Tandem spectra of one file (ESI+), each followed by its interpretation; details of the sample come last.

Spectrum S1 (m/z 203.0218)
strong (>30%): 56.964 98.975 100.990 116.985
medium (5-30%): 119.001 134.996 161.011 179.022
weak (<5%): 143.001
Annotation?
Likely calcium adduct ion: CaC6H11O5+. Retention 179 s.

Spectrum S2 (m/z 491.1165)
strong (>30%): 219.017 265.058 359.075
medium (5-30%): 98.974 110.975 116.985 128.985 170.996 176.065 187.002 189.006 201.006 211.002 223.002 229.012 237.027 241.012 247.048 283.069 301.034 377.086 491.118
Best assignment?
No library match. No confident formula. Retention 194 s.

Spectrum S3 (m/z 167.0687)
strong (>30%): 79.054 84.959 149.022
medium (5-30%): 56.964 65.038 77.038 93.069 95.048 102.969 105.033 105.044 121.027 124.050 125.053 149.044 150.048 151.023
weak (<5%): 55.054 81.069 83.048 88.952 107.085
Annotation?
Fragments: 121.027 C7H5O2+, 105.033 C7H5O+, 95.048 C6H7O+, 79.054 C6H7+, 77.038 C6H5+, 65.038 C5H5+. Ion formula probably C9H11O3+. Retention 166 s.

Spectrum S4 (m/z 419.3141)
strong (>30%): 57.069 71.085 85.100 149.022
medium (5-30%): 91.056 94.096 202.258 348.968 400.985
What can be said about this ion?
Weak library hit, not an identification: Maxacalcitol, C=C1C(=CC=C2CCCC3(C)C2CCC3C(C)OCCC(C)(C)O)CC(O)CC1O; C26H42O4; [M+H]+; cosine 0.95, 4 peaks. Formula candidates: C26H43O4+, score 0.87. If right, neutral C26H42O4, [M+H]+. Under C26H43O4+: peaks explained: 149.022 C8H5O3+, 71.085 C5H11+. Retention 199 s.

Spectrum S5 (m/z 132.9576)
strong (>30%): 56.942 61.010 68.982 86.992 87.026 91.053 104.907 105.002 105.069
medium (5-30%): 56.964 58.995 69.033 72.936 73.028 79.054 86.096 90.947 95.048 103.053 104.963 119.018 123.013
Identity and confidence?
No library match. No confident formula. Neutral losses: C2H2O to 90.947, C2H4O2 to 72.936. Retention 171 s.

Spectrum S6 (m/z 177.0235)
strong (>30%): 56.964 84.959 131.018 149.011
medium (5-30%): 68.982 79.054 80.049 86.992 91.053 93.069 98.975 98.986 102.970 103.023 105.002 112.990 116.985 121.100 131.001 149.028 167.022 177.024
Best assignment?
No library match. No confident formula. Neutral losses: CO to 149.028, CH2O2 to 131.018. Retention 147 s.

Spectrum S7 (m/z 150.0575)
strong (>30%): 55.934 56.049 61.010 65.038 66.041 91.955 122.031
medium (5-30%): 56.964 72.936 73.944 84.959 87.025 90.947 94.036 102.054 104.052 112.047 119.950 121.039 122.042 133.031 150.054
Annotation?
Fragment formulas: 133.031 C5H9O2S+, 104.052 C4H10NS+, 102.054 C4H8NO2+, 65.038 C5H5+, 61.010 C2H5S+, 56.049 C3H6N+. The ion is C5H12NO2S+. Some main peaks are unassigned, so the spectrum may be mixed. Retention 189 s.

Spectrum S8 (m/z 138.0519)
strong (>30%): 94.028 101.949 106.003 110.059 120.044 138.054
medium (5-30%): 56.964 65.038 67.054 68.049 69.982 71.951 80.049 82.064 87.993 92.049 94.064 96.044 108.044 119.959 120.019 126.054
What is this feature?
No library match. No confident formula. Fragments with one fitting formula: 96.044 C5H6NO+, 94.028 C5H4NO+, 82.064 C5H8N+, 68.049 C4H6N+, 67.054 C5H7+. Retention 172 s.

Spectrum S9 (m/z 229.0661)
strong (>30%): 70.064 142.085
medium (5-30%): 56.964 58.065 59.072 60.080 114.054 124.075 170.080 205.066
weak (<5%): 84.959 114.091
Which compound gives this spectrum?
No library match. No confident formula. Retention 220 s.

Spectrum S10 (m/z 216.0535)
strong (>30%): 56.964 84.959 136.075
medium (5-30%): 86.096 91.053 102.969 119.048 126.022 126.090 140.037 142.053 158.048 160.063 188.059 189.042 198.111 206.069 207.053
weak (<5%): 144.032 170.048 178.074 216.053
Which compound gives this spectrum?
Likely calcium adduct ion: CaC7H14NO4+. Retention 196 s.

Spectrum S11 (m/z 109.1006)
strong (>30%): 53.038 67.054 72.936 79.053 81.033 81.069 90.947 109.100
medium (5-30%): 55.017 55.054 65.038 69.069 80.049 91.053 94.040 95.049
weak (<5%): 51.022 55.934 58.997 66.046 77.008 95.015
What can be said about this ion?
The ion is C8H13+. Possibly formed in the source. Retention 153 s.

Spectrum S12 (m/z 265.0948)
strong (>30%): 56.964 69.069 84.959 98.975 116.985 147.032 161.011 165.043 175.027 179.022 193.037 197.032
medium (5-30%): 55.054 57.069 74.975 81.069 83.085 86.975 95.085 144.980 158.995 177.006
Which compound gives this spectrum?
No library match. No confident formula. Neutral losses: C5H8 to 197.032. Fragments with one fitting formula: 95.085 C7H11+, 83.085 C6H11+, 81.069 C6H9+, 69.069 C5H9+, 57.069 C4H9+, 55.054 C4H7+. Retention 211 s.

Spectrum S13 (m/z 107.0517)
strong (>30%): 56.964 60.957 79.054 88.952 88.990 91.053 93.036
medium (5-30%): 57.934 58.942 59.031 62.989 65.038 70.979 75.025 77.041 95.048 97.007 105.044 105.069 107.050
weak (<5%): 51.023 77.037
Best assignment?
Ion formula probably C4H11OS+. This spectrum alone may not be enough to confirm it. Some main peaks are unassigned, so the spectrum may be mixed. Retention 167 s.

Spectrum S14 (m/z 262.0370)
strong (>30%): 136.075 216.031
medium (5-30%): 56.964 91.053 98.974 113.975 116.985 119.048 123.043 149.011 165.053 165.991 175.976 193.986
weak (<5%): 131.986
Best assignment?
Peaks explained: 216.031 C8H10NO4S+, 136.075 C8H10NO+, 119.048 C8H7O+. [M+H]+ of C9H11NO6S, probably tyrosine O-sulfate, NC(Cc1ccc(OS(=O)(=O)O)cc1)C(=O)O. Retention 197 s.
Possible structures for C9H11NO6S [M+H]+ (probability): 0.74 tyrosine O-sulfate, NC(Cc1ccc(OS(=O)(=O)O)cc1)C(=O)O; 0.26 not listed

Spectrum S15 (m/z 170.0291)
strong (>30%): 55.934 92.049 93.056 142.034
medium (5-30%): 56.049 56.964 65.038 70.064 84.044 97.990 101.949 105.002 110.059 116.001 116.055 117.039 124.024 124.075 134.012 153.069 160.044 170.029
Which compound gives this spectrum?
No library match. No confident formula. Neutral losses: CO to 142.034. Retention 153 s.

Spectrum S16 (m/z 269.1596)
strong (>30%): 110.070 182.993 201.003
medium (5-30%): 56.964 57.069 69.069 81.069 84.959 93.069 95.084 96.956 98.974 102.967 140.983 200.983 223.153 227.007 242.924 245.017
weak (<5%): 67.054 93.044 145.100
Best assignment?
Fragment formulas: 110.070 C5H8N3+, 95.084 C7H11+, 81.069 C6H9+, 57.069 C4H9+. Ion formula probably C12H21N4O3+. Retention 178 s.

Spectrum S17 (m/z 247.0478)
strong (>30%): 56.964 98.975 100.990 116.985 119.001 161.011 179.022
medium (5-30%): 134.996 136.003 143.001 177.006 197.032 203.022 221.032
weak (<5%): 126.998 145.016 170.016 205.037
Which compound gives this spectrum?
Likely calcium adduct ion: CaC8H15O6+. Retention 179 s.

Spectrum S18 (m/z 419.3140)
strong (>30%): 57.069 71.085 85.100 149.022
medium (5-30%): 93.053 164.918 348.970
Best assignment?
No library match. Formula candidates: C26H43O4+, score 0.88. If right, neutral C26H42O4, [M+H]+. Under C26H43O4+: fragments: 149.022 C8H5O3+, 71.085 C5H11+, 57.069 C4H9+. Retention 175 s.

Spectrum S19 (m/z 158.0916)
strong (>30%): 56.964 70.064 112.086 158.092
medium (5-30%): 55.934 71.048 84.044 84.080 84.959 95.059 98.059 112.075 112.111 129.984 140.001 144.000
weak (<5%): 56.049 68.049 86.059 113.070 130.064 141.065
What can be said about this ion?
Fragments: 112.086 C5H10N3+, 98.059 C5H8NO+, 70.064 C4H8N+. C6H12N3O2+; most likely C6H11N3O2 as [M+H]+. No structure assigned. Retention 155 s.
Possible structures for C6H11N3O2 [M+H]+ (probability): 0.21 2-amino-5-(cyanoamino)pentanoic acid, N#CNCCCC(N)C(=O)O; 0.04 NC1=NCCCC(C(=O)O)N1; 0.75 not listed

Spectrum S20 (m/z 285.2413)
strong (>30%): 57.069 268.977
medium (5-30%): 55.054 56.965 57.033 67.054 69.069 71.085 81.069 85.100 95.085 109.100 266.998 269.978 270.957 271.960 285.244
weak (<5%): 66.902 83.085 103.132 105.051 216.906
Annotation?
Assigned ions: 81.069 C6H9+, 71.085 C5H11+, 57.069 C4H9+. The ion is C17H33O3+. Retention 209 s.

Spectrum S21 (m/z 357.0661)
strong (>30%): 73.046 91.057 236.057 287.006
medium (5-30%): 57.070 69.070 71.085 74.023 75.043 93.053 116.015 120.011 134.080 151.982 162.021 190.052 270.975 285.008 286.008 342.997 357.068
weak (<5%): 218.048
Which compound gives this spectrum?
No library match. No confident formula. Fragments with one fitting formula: 134.080 C5H12NO3+, 75.043 C3H7O2+, 74.023 C2H4NO2+, 71.085 C5H11+, 69.070 C5H9+, 57.070 C4H9+. Retention 165 s.

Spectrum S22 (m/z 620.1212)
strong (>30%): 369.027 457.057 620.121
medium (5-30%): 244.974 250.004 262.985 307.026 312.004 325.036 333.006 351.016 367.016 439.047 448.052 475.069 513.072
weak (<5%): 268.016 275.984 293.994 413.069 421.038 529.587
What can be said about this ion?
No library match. Formula candidates: C19H30N3O18S+, score 0.26. Retention 182 s.

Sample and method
Source: Homo sapiens
Acquired on: Orbitrap Fusion Lumos
Sample metadata: method: C18 HSS T3, positive mode; material: plasma (NIST SRM 1950); extract: cold ethanol protein precipitation
Data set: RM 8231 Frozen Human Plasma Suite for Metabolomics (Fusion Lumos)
